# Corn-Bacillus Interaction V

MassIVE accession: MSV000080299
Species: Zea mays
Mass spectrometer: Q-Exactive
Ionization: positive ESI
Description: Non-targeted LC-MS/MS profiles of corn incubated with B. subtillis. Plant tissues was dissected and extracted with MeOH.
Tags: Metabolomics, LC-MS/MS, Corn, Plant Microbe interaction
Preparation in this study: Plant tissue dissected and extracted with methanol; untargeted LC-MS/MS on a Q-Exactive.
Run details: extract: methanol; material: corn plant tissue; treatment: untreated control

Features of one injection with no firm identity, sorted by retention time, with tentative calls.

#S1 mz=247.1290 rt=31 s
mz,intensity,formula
84.045,475,C4H6NO+
84.960,42,
118.086,999,C5H12NO2+
119.090,72,
124.087,130,
130.050,218,C5H8NO3+
156.102,74,C8H14NO2+ (loss of C2H5NO3)
184.097,368,C9H14NO3+ (loss of CH5NO2)
185.103,37,
192.911,47,
224.931,53,
230.102,220,C10H16NO5+ (loss of NH3)
231.106,43,
247.128,294,precursor
Annotation: [M+H]+ of C10H18N2O5, probably gamma-glutamylvaline, CC(C)C(NC(=O)CCC(N)C(=O)O)C(=O)O. (p = 0.71).
Structure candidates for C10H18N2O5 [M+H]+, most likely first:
- gamma-glutamylvaline, CC(C)C(NC(=O)CCC(N)C(=O)O)C(=O)O (71%)
- 2-amino-5-[[(1S)-1-carboxybutyl]amino]-5-oxopentanoic acid, CCCC(NC(=O)CCC(N)C(=O)O)C(=O)O (8%)
- not listed (21%)

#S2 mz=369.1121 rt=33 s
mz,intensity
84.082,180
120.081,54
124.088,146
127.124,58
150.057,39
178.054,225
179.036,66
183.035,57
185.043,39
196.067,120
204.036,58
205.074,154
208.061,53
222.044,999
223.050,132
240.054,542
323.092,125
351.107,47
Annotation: Tentative formulas, best first: C16H21N2O6S+ (score 0.44, explains 89%). Small ions: 127.124 C7H15N2+, 120.081 C8H10N+, 84.082 C5H10N+. Possible markers: 84.082 (lysine or pipecolate immonium).

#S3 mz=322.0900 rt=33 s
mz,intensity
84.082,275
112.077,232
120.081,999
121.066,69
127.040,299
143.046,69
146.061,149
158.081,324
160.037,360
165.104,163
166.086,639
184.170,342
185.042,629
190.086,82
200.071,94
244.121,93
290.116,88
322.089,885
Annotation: Mass differences fit C6H10O5 to 160.037. Small ions: 120.081 C8H10N+, 84.082 C5H10N+. Possible markers: 120.081 (phenylalanine immonium), 84.082 (lysine or pipecolate immonium).

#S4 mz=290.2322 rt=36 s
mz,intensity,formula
84.082,30,
84.960,62,
85.065,66,C5H9O+
102.091,527,
103.096,33,
106.086,57,
123.118,67,
146.118,151,
190.147,41,
192.913,28,
232.930,16,
248.904,33,
250.941,17,
267.007,35,
290.232,999,precursor
Annotation: Best ion formula, uncertain: C15H32NO4+. (p = 0.81)

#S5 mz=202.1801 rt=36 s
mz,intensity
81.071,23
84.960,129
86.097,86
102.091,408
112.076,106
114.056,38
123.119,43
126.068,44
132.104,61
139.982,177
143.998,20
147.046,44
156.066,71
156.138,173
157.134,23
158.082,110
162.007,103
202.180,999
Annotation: C11H24NO2+; most likely C11H23NO2 as [M+H]+. No structure assigned.

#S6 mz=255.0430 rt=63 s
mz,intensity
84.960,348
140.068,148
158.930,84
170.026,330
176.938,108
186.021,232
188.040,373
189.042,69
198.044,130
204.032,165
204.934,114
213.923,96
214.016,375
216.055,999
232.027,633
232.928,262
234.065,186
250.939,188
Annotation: Reads as iron adduct ion (FeC10H14N3Na+). (p = 0.79)

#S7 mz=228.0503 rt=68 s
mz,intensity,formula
86.097,123,
106.029,96,C6H4NO+
108.044,80,C6H6NO+
114.091,999,
115.095,134,
116.071,215,
136.039,110,C7H6NO2+ (loss of C2H4O4)
149.011,82,
150.019,364,C7H4NO3+ (loss of C2H6O3)
154.050,183,C7H8NO3+ (loss of C2H2O3)
163.941,93,
165.042,97,
167.021,650,C7H5NO4+•
182.045,876,C8H8NO4+ (loss of CH2O2)
183.048,128,
194.045,85,
210.040,585,C9H8NO5+ (loss of H2O)
211.043,91,
Annotation: C9H10NO6+; most likely C9H9NO6 as [M+H]+. No structure assigned. (p = 0.97)

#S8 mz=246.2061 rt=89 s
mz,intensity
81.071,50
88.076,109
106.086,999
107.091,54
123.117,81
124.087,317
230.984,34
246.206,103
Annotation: Small ions: 106.086 C4H12NO2+, 88.076 C4H10NO+.

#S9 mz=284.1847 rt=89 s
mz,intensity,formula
84.082,40,
86.061,42,
102.092,45,C5H12NO+
145.050,154,C6H9O4+
202.107,999,C9H16NO4+ (loss of C6H10)
203.111,114,
284.185,127,precursor
Annotation: Best ion formula, uncertain: C15H26NO4+. (p = 0.68)

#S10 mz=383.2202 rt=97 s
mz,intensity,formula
81.070,68,C6H9+
123.117,242,
126.055,193,C6H8NO2+
143.082,67,C6H11N2O2+
163.039,36,
183.113,999,C9H15N2O2+
184.116,114,
209.129,40,
255.018,91,
273.027,66,
338.207,60,
383.218,355,precursor
Annotation: Best ion formula, uncertain: C19H31N2O6+. (p = 0.65).
Structure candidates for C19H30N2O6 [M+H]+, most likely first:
- CC1(C)CC(OC(=O)CCC(=O)O)CC(C)(C)N1CCN1C(=O)CCC1=O (in silico) (14%)
- not listed (86%)

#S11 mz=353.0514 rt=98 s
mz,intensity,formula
135.044,48,C8H7O2+
145.029,64,C9H5O2+
163.039,999,C9H7O3+
164.043,106,
230.140,56,
290.102,131,
291.106,35,
336.114,46,
Annotation: Best ion formula, uncertain: C15H13O10+. (p = 0.87)

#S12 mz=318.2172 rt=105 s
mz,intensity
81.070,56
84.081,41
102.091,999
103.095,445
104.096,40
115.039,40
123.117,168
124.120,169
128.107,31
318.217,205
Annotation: Small ions: 81.070 C6H9+.

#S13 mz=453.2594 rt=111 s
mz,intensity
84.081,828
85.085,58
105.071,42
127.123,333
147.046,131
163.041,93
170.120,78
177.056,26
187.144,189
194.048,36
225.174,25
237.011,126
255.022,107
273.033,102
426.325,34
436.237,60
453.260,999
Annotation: Small ions: 127.123 C7H15N2+, 84.081 C5H10N+. Possible markers: 84.081 (lysine or pipecolate immonium).

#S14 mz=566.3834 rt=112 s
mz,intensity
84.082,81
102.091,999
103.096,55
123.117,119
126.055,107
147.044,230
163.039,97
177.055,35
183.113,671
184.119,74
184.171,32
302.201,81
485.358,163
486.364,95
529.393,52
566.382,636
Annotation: Small ions: 84.082 C5H10N+.

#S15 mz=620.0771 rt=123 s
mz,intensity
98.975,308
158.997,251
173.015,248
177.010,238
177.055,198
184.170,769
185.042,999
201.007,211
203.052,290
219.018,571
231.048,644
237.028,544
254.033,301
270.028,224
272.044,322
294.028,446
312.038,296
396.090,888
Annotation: Unknown.

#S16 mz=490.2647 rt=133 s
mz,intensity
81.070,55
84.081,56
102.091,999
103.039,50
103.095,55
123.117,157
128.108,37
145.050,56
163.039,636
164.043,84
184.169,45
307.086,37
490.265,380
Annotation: Small ions: 84.081 C5H10N+, 81.070 C6H9+.

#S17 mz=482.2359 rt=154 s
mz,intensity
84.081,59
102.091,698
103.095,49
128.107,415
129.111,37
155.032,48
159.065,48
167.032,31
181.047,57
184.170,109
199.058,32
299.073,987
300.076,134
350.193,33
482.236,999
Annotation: Tentative formulas, best first: C22H37NNaO9+ (score 0.12, explains 82%). Small ions: 84.081 C5H10N+.

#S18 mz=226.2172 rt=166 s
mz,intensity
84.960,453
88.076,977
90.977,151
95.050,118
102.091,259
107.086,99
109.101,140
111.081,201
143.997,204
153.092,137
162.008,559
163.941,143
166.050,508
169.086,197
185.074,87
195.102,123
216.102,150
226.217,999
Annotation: Best ion formula, uncertain: C14H28NO+.

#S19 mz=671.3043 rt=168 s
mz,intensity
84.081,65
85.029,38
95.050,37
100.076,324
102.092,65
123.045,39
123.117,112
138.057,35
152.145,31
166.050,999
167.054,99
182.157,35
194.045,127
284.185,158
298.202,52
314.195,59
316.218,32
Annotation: Small ions: 84.081 C5H10N+.

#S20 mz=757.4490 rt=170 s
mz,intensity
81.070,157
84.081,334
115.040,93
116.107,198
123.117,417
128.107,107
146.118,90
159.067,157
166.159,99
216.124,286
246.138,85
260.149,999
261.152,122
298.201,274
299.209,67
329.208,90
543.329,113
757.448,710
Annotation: Small ions: 166.159 C11H20N+, 84.081 C5H10N+, 81.070 C6H9+. Possible markers: 84.081 (lysine or pipecolate immonium).

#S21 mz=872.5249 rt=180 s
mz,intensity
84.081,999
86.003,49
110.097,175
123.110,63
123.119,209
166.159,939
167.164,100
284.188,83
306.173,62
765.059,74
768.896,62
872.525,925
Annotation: Small ions: 166.159 C11H20N+, 110.097 C7H12N+, 84.081 C5H10N+. Possible markers: 84.081 (lysine or pipecolate immonium).

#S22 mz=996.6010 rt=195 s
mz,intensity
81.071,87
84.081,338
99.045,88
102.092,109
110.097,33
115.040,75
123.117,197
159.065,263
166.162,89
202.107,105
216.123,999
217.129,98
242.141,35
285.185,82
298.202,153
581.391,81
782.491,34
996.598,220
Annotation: Small ions: 99.045 C5H7O2+, 84.081 C5H10N+, 81.071 C6H9+. Possible markers: 84.081 (lysine or pipecolate immonium).

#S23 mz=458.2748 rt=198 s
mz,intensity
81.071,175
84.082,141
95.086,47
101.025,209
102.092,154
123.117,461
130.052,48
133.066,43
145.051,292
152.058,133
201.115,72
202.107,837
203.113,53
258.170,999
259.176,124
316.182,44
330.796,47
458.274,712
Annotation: Small ions: 102.092 C5H12NO+, 84.082 C5H10N+, 81.071 C6H9+.

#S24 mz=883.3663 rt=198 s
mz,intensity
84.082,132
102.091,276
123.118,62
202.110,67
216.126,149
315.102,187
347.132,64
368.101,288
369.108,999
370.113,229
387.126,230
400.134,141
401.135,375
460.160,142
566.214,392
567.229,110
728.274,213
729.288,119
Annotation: Small ions: 84.082 C5H10N+.

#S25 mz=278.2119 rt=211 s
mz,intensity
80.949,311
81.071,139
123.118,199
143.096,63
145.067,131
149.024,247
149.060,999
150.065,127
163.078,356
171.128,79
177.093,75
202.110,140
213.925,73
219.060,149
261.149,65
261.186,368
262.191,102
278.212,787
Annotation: The ion is C17H28NO2+.
